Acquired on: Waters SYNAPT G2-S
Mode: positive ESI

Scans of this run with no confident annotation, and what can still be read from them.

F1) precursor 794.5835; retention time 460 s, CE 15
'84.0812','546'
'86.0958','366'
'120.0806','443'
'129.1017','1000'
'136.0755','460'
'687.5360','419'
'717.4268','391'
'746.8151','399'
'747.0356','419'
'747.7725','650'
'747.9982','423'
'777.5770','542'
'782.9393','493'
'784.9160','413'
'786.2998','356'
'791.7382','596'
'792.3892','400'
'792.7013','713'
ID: Reads as multiply charged ion. This ion alone may not settle the call. Confidence 0.90. The spectrum may be mixed.

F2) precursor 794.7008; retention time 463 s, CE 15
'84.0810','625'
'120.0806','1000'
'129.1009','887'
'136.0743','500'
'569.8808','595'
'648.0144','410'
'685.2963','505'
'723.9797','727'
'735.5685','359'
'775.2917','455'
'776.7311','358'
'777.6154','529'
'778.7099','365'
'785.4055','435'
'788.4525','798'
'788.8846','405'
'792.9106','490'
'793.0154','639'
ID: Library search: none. No formula scored well. By mass alone: 84.0810 C5H10N+. Commonly read as 84.0810 (lysine or pipecolate immonium), though other structures fit. The spectrum may be mixed.

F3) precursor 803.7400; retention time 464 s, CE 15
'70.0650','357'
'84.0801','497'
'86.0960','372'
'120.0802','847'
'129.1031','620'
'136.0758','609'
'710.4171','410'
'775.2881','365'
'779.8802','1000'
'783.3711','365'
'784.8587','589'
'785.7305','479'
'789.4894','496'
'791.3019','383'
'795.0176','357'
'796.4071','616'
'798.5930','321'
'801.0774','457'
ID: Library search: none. No formula scored well. Mass differences fit H2O to 785.7305. By mass alone: 86.0960 C5H12N+, 84.0801 C5H10N+, 70.0650 C4H8N+. Commonly read as 86.0960 (leucine or isoleucine immonium), 84.0801 (lysine or pipecolate immonium), 70.0650 (proline immonium), though other structures fit. The spectrum may be mixed.
